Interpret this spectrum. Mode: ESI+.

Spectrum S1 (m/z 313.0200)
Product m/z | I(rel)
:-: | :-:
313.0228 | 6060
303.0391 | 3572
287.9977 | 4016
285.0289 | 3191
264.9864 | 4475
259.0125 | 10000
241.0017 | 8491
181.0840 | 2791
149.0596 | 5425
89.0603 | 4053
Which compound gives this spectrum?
By mass alone: 89.0603 C4H9O2+. tR 135 s.

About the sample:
Species: Homo sapiens
Instrument: Q Exactive
Study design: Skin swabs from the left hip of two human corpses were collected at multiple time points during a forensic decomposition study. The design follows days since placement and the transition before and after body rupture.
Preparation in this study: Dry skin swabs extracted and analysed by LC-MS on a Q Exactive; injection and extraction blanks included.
Material: skin swab, left hip (dry swab)
Time: 0 days since placement
Clinical group: pre rupture
Data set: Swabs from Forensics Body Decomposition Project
Keywords: Corpse, Swab, Decomposition
Repository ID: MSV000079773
